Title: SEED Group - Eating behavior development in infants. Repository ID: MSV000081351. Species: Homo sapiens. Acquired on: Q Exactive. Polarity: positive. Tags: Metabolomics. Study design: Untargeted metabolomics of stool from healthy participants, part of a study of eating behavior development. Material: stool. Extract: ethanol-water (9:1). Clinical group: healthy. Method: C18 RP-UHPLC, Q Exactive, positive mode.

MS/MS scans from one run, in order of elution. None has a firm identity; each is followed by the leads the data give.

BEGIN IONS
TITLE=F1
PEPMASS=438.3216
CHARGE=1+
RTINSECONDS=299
93.0699 12 C7H9+
95.0856 12 C7H11+
107.0856 15 C8H11+
113.0598 38 C6H9O2+
119.0856 12 C9H11+
133.1012 13
135.1169 16 C10H15+
159.1168 33 C12H15+
177.1274 57 C12H17O+
237.1487 30 C14H21O3+
259.1304 21
319.1515 68
355.2632 38 C24H35O2+ (loss of CH9NO3)
379.1728 100
END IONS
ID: Tentative composition C25H44NO5+. This spectrum alone may not be enough to confirm it.

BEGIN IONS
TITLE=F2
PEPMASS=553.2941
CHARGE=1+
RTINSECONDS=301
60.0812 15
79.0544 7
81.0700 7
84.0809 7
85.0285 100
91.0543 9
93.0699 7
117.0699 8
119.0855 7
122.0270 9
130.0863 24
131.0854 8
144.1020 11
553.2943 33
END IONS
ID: Fragments with one fitting formula: 144.1020 C7H14NO2+, 131.0854 C10H11+, 130.0863 C6H12NO2+, 119.0855 C9H11+, 117.0699 C9H9+, 93.0699 C7H9+, 91.0543 C7H7+, 85.0285 C4H5O2+, 84.0809 C5H10N+, 81.0700 C6H9+, 79.0544 C6H7+, 60.0812 C3H10N+. Commonly read as 85.0285 (the acylcarnitine marker), though other structures fit. Tentative formulas, best first: C28H45N2O7S+ 0.41.

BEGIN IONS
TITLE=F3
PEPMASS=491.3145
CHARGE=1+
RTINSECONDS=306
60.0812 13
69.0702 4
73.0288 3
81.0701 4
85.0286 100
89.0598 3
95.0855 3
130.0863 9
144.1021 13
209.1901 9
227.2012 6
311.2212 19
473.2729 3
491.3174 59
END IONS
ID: Fragments with one fitting formula: 144.1021 C7H14NO2+, 130.0863 C6H12NO2+, 85.0286 C4H5O2+, 60.0812 C3H10N+. Commonly read as 85.0286 (the acylcarnitine marker), though other structures fit. Tentative formulas, best first: C24H47N2O6S+ 0.23.

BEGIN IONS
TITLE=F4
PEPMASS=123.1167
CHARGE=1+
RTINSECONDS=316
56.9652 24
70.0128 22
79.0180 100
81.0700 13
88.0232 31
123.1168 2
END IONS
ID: Tentative composition C9H15+. Much of the strong signal is not assigned to this ion.

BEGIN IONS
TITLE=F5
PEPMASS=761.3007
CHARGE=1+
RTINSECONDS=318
57.0703 5 C4H9+
87.0442 4 C4H7O2+
89.0598 19 C4H9O2+
133.0859 11
171.1380 100 C10H19O2+
177.1121 3
224.1074 3
241.1336 18 C15H17N2O+
299.1384 63 C17H19N2O3+
300.1416 4
457.1603 3
475.1710 32 C23H27N2O9+
476.1741 3
END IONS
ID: [M+H]+ of C39H44N4O12; a weak lead is C=CC1=C(C)C(=Cc2[nH]c(Cc3[nH]c(C=C4NC(=O)C(C)=C4C=C)c(C)c3CCC(=O)O)c(CCC(=O)OC3C(O)OC(C(=O)O)C(O)C3O)c2C)NC1=O or something close to it. Class: Tetrapyrroles and derivatives.
Candidates for C39H44N4O12 [M+H]+, with the chance of each: Bilirubin glucuronide, C=CC1=C(C)C(=Cc2[nH]c(Cc3[nH]c(C=C4NC(=O)C(C)=C4C=C)c(C)c3CCC(=O)O)c(CCC(=O)OC3OC(C(=O)O)C(O)C(O)C3O)c2C)NC1=O 0.30; mono(glucosyluronic acid)bilirubin, C=CC1=C(C)C(=Cc2[nH]c(Cc3[nH]c(C=C4NC(=O)C(C)=C4C=C)c(C)c3CCC(=O)OC3OC(C(=O)O)C(O)C(O)C3O)c(CCC(=O)O)c2C)NC1=O 0.13; C=CC1=C(C)C(=Cc2[nH]c(Cc3[nH]c(C=C4NC(=O)C(C)=C4C=C)c(C)c3CCC(=O)O)c(CCC(=O)OC3C(O)OC(C(=O)O)C(O)C3O)c2C)NC1=O 0.07; C=CC1=C(C)C(=CC2=NC(Cc3[nH]c(C=C4NC(=O)C(C)=C4C=C)c(C)c3CCC(=O)OC3OC(C(=O)O)C(O)C(O)C3O)C(CCC(=O)O)=C2C)NC1=O 0.05; C=CC1=C(C)C(=Cc2[nH]c(Cc3[nH]c(C=C4NC(=O)C(C)=C4C=C)c(C)c3CCC(=O)OC3C(O)C(O)OC(C(=O)O)C3O)c(CCC(=O)O)c2C)NC1=O 0.03; other 0.42

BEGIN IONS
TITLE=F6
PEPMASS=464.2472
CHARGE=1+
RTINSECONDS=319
67.0546 10 C5H7+
81.0700 12 C6H9+
91.0542 13 C7H7+
93.0699 10 C7H9+
105.0699 27 C8H9+
107.0855 11 C8H11+
114.0550 34
119.0856 19 C9H11+
142.0500 13
147.1169 100 C11H15+
160.0605 57 C6H10NO4+
165.1275 11 C11H17O+
391.1465 21
395.1394 21
END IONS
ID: Tentative composition C21H38NO10+. This scan alone may not settle the call.

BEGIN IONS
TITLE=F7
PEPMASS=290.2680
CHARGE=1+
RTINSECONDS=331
56.0500 5 C3H6N+
57.0703 4 C4H9+
58.0656 4 C3H8N+
60.0448 2 C2H6NO+
71.0858 2 C5H11+
74.0602 7 C3H8NO+
88.0757 10 C4H10NO+
106.0862 3 C4H12NO2+
118.0863 3 C5H12NO2+
122.0811 8 C4H12NO3+
242.2477 39 C15H32NO+ (loss of CH4O2)
243.2504 3
272.2581 2 C16H34NO2+ (loss of H2O)
290.2683 100 C16H36NO3+ (precursor)
END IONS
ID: [M+H]+ of C16H35NO3; a weak lead is N,N-bis(2-hydroxyethyl)dodecan-1-amine oxide, CCCCCCCCCCCC[N+]([O-])(CCO)CCO or something close to it. Class: Organonitrogen compounds.
Candidates for C16H35NO3 [M+H]+, with the chance of each: N,N-bis(2-hydroxyethyl)dodecan-1-amine oxide, CCCCCCCCCCCC[N+]([O-])(CCO)CCO 0.37; other 0.63

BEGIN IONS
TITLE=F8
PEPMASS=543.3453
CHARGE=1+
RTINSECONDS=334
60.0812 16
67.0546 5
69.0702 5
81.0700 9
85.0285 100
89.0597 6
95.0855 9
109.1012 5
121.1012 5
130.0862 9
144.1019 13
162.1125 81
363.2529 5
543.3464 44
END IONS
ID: Fragments with one fitting formula: 162.1125 C7H16NO3+, 144.1019 C7H14NO2+, 130.0862 C6H12NO2+, 121.1012 C9H13+, 95.0855 C7H11+, 89.0597 C4H9O2+, 85.0285 C4H5O2+, 81.0700 C6H9+, 67.0546 C5H7+, 60.0812 C3H10N+. Commonly read as 85.0285 (the acylcarnitine marker), though other structures fit. Tentative formulas, best first: C28H51N2O6S+ 0.37.

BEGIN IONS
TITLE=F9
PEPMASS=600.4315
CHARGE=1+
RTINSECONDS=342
59.0496 9 C3H7O+
73.0286 2
87.0441 5 C4H7O2+
89.0597 10 C4H9O2+
101.0597 100 C5H9O2+
117.0911 3
133.0857 5
159.1016 2
171.1379 14 C10H19O2+
177.1121 2
227.2006 5 C14H27O2+
END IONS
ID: Tentative composition C29H62NO11+.
Candidates for C29H58O11 [M+NH4]+, with the chance of each: CC(=O)OCC(C)OCC(C)OCC(C)OCC(C)OCC(C)OCC(C)OCC(C)OCC(C)OCC(C)O (in silico) 0.09; CCC(=O)OCCOCC(C)OCC(C)OCC(C)OCC(C)OCC(C)OCC(C)OCC(C)OCC(C)O (in silico) 0.04; other 0.87

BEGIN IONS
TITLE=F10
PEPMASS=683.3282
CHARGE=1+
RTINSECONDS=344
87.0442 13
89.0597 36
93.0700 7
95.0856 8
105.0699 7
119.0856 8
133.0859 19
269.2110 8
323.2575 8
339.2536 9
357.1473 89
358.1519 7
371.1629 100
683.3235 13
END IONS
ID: Tentative formulas, best first: C34H51O14+ 0.72. If right, neutral C34H50O14, [M+H]+. Under C34H51O14+: fragments: 371.1629 C25H23O3+, 357.1473 C24H21O3+, 339.2536 C20H35O4+, 323.2575 C20H35O3+, 269.2110 C16H29O3+, 119.0856 C9H11+, 105.0699 C8H9+, 95.0856 C7H11+, 93.0700 C7H9+, 89.0597 C4H9O2+, 87.0442 C4H7O2+.

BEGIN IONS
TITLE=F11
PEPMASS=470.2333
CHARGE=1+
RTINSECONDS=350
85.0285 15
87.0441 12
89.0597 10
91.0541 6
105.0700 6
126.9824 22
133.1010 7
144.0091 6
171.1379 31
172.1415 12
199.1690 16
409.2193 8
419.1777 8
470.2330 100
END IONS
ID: Fragments with one fitting formula: 171.1379 C10H19O2+, 105.0700 C8H9+, 91.0541 C7H7+, 89.0597 C4H9O2+, 87.0441 C4H7O2+, 85.0285 C4H5O2+. Commonly read as 91.0541 (benzyl or tropylium), 89.0597 (polyethylene glycol unit), though other structures fit.

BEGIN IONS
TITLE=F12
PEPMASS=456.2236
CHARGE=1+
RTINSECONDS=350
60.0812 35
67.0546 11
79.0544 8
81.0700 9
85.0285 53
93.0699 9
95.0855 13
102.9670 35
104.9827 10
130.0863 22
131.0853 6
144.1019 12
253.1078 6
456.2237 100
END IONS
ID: Fragments with one fitting formula: 144.1019 C7H14NO2+, 131.0853 C10H11+, 130.0863 C6H12NO2+, 95.0855 C7H11+, 93.0699 C7H9+, 85.0285 C4H5O2+, 81.0700 C6H9+, 79.0544 C6H7+, 67.0546 C5H7+, 60.0812 C3H10N+. Commonly read as 85.0285 (the acylcarnitine marker), though other structures fit. Tentative formulas, best first: C23H38NO4S2+ 0.18.

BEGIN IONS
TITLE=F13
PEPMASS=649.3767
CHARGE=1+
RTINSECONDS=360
71.0859 4 C5H11+
73.0288 4 C3H5O2+
73.0651 3 C4H9O+
81.0701 3 C6H9+
87.0442 9 C4H7O2+
89.0598 21 C4H9O2+
133.0860 9
177.1125 3 C8H17O4+
199.1692 3 C12H23O2+
275.1104 6 C10H20NaO7+
319.1363 4 C12H24NaO8+
363.1636 3
591.3734 3
649.3777 100 C30H58NaO13+ (precursor)
END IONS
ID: Tentatively CCCCCCCCCC(=O)OCCOCCOCCOCCOCCOCCOCCOCCOCCOCC(=O)O (C30H58O13, [M+Na]+).
Candidates for C30H58O13 [M+Na]+, with the chance of each: CCCCCCCCCC(=O)OCCOCCOCCOCCOCCOCCOCCOCCOCCOCC(=O)O 0.67; other 0.33

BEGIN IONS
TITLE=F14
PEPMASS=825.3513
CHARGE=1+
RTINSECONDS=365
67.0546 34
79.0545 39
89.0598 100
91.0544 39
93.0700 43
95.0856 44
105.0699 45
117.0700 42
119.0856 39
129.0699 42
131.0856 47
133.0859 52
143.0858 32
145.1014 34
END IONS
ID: Fragments with one fitting formula: 145.1014 C11H13+, 143.0858 C11H11+, 131.0856 C10H11+, 129.0699 C10H9+, 119.0856 C9H11+, 117.0700 C9H9+, 105.0699 C8H9+, 95.0856 C7H11+, 93.0700 C7H9+, 91.0544 C7H7+, 89.0598 C4H9O2+, 79.0545 C6H7+, 67.0546 C5H7+. Commonly read as 91.0544 (benzyl or tropylium), 89.0598 (polyethylene glycol unit), though other structures fit.

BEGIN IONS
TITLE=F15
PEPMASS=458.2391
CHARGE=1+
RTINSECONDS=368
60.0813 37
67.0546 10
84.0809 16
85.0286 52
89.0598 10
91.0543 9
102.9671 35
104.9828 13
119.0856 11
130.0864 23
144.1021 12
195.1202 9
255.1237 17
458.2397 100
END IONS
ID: Fragments with one fitting formula: 144.1021 C7H14NO2+, 130.0864 C6H12NO2+, 119.0856 C9H11+, 91.0543 C7H7+, 89.0598 C4H9O2+, 85.0286 C4H5O2+, 84.0809 C5H10N+, 67.0546 C5H7+, 60.0813 C3H10N+. Commonly read as 91.0543 (benzyl or tropylium), 89.0598 (polyethylene glycol unit), 85.0286 (the acylcarnitine marker), though other structures fit. Tentative formulas, best first: C23H40NO4S2+ 0.19.

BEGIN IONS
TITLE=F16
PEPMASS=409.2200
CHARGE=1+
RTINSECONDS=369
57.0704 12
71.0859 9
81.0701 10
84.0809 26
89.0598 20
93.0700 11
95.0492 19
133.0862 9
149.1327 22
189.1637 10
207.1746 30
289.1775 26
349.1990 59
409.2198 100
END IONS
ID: Losses from the precursor: C2H4O2 to 349.1990. Fragments with one fitting formula: 149.1327 C11H17+, 95.0492 C6H7O+, 93.0700 C7H9+, 89.0598 C4H9O2+, 84.0809 C5H10N+, 81.0701 C6H9+, 71.0859 C5H11+, 57.0704 C4H9+. Commonly read as 89.0598 (polyethylene glycol unit), 84.0809 (lysine or pipecolate immonium), though other structures fit.

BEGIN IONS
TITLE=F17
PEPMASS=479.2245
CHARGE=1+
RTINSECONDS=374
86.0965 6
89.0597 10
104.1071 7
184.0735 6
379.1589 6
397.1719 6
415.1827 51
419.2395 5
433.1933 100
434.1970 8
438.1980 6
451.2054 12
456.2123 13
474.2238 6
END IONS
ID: Fragments with one fitting formula: 104.1071 C5H14NO+, 89.0597 C4H9O2+, 86.0965 C5H12N+. Tentative formulas, best first: C20H35N2O11+ 0.09.

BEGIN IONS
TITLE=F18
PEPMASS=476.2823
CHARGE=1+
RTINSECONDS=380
67.0546 42 C5H7+
79.0544 47 C6H7+
81.0700 38 C6H9+
91.0542 56 C7H7+
93.0699 49 C7H9+
95.0855 32 C7H11+
105.0699 40 C8H9+
117.0698 42 C9H9+
119.0855 39 C9H11+
122.0270 41 C3H8NO2S+
129.0698 38 C10H9+
131.0855 46 C10H11+
132.0114 100 C4H6NO2S+
476.2827 90 C27H42NO4S+ (precursor)
END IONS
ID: Tentative composition C27H42NO4S+.

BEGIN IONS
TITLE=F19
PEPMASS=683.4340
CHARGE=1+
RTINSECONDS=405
57.0703 2 C4H9+
71.0859 2 C5H11+
73.0286 2 C3H5O2+
87.0441 4 C4H7O2+
89.0597 12 C4H9O2+
111.0417 4 C4H8NaO2+
127.0368 2 C4H8NaO3+
133.0858 5
155.0680 4 C6H12NaO3+
171.0628 2 C6H12NaO4+
199.0940 4 C8H16NaO4+
243.1195 3 C10H20NaO5+
331.1724 2 C14H28NaO7+
683.4341 100 C35H64NaO11+ (precursor)
END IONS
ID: Likely formula C35H64O11 ([M+Na]+, ion C35H64NaO11+).
Candidates for C35H64O11 [M+Na]+, with the chance of each: CCCCCCC(C)(C)c1ccc(OCCOCCOCCOCCOCCOCCOCCOCCOCCOCCO)cc1 0.13; CCCCCCCCCc1ccc(OCCOCCOCCOCCOCCOCCOCCOCCOCCOCCO)cc1 0.08; other 0.79

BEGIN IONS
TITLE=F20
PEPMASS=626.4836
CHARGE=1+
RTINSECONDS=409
57.0703 4 C4H9+
71.0858 7 C5H11+
73.0287 7 C3H5O2+
85.1012 3
87.0441 11 C4H7O2+
89.0597 100 C4H9O2+
121.0646 3
133.0859 66
177.1122 18 C8H17O4+
239.1485 3
283.1753 3
309.2780 14 C20H37O2+
327.2010 33 C14H31O8+
447.3480 3
END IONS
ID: Tentative composition C32H68NO10+.

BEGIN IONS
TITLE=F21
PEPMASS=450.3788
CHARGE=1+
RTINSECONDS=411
57.0703 4
69.0701 2
71.0858 4
81.0700 4
85.0285 8 C4H5O2+
85.1012 3
89.0597 67
95.0855 4 C7H11+
107.0702 4
133.0859 12
151.0965 100 C6H15O4+
152.1001 2
227.2002 3
447.3464 3
END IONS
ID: Likely formula C24H48O6 ([M+NH4]+, ion C24H52NO6+).
Candidates for C24H48O6 [M+NH4]+, with the chance of each: CCCCCCC(O)CCCCCCCCCCC(=O)OCCOCCOCCO (in silico) 0.14; other 0.86

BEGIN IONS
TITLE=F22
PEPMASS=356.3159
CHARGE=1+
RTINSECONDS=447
57.0703 9 C4H9+
69.0702 9 C5H9+
81.0698 13 C6H9+
83.0857 8 C6H11+
90.9766 31
95.0854 13 C7H11+
97.1012 8 C7H13+
116.0706 44 C5H10NO2+
117.0551 10 C5H9O3+
220.9350 18
240.2685 28 C16H34N+
296.2939 33 C19H38NO+ (loss of C2H4O2)
338.3057 9 C21H40NO2+ (loss of H2O)
356.3169 100 C21H42NO3+ (precursor)
END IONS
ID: Tentative composition C21H42NO3+.

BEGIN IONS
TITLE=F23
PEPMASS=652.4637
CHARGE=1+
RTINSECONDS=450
57.0703 18 C4H9+
71.0858 20 C5H11+
73.0286 18 C3H5O2+
81.0700 10 C6H9+
85.1014 12 C6H13+
87.0441 32 C4H7O2+
89.0597 100 C4H9O2+
93.0699 9 C7H9+
95.0855 10 C7H11+
133.0859 49
177.1119 19 C8H17O4+
215.1279 29 C11H19O4+
227.2006 72 C14H27O2+
325.2729 11 C20H37O3+
END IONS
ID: Likely formula C33H62O11 ([M+NH4]+, ion C33H66NO11+). Class: Fatty Acyls.
Candidates for C33H62O11 [M+NH4]+, with the chance of each: CCCCCCCCCCCC(=O)OCCOCCOCCOCCOCCOCCOC(=O)CCCCCCCC(=O)O (in silico) 0.14; other 0.86

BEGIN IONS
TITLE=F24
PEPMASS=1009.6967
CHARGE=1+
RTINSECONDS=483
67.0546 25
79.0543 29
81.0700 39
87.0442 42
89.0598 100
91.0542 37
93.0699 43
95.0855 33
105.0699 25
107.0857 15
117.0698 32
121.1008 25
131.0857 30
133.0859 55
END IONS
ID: Fragments with one fitting formula: 131.0857 C10H11+, 121.1008 C9H13+, 117.0698 C9H9+, 107.0857 C8H11+, 105.0699 C8H9+, 95.0855 C7H11+, 93.0699 C7H9+, 91.0542 C7H7+, 89.0598 C4H9O2+, 87.0442 C4H7O2+, 81.0700 C6H9+, 79.0543 C6H7+, 67.0546 C5H7+. Commonly read as 91.0542 (benzyl or tropylium), 89.0598 (polyethylene glycol unit), though other structures fit.

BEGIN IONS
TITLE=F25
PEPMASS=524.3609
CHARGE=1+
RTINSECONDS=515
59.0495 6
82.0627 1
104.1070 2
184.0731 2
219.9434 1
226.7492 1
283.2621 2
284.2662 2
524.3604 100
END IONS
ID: Fragments with one fitting formula: 104.1070 C5H14NO+, 59.0495 C3H7O+. Commonly read as 104.1070 (choline), though other structures fit.

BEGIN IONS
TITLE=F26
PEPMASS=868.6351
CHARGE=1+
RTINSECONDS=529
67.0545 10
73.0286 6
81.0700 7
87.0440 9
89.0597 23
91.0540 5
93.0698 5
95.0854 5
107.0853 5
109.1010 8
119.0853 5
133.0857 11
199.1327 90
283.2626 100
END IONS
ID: Fragments with one fitting formula: 109.1010 C8H13+, 95.0854 C7H11+, 93.0698 C7H9+, 89.0597 C4H9O2+, 87.0440 C4H7O2+, 81.0700 C6H9+, 73.0286 C3H5O2+, 67.0545 C5H7+. Commonly read as 89.0597 (polyethylene glycol unit), though other structures fit.

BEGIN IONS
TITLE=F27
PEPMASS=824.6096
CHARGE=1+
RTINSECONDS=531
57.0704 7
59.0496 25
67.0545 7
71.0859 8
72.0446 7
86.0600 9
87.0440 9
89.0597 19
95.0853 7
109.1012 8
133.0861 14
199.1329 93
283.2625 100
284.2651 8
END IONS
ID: Fragments with one fitting formula: 109.1012 C8H13+, 95.0853 C7H11+, 89.0597 C4H9O2+, 87.0440 C4H7O2+, 86.0600 C4H8NO+, 72.0446 C3H6NO+, 71.0859 C5H11+, 67.0545 C5H7+, 59.0496 C3H7O+, 57.0704 C4H9+. Commonly read as 89.0597 (polyethylene glycol unit), though other structures fit.

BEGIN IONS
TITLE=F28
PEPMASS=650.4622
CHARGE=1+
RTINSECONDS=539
57.0704 11 C4H9+
59.0495 10 C3H7O+
71.0859 7 C5H11+
85.1012 4 C6H13+
87.0441 11 C4H7O2+
89.0594 11
95.0857 5 C7H11+
109.1014 3
133.0860 6
227.2007 100 C14H27O2+
228.2039 38
229.2078 6
311.2935 14 C20H39O2+
312.2969 3
END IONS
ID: Tentative composition C37H64NO8+.

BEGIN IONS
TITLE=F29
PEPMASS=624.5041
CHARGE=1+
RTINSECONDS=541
59.0496 14 C3H7O+
89.0597 4
103.0753 11 C5H11O2+
147.1014 3
311.2938 100 C20H39O2+
312.2967 8
END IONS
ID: [M+NH4]+ of C33H66O9; a weak lead is CCCCCCCCCCCCCCCCCC(=O)OCCOCCOCCOCCOCCOCCOCCOC or something close to it. Class: Fatty Acyls.
Candidates for C33H66O9 [M+NH4]+, with the chance of each: CCCCCCCCCCCCCCCCCC(=O)OCCOCCOCCOCCOCCOCCOCCOC 0.70; other 0.30

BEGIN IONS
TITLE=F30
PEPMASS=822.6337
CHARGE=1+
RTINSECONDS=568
57.0340 4 C3H5O+
57.0704 7 C4H9+
59.0496 49 C3H7O+
81.0700 6 C6H9+
87.0445 5 C4H7O2+
89.0599 15
101.0598 36 C5H9O2+
117.0912 17 C6H13O2+
161.1330 5 C12H17+
171.1380 100 C10H19O2+
227.1992 7
250.9891 4
283.2625 5 C18H35O2+
309.2781 69 C20H37O2+
END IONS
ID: Tentative composition C44H88NO12+.
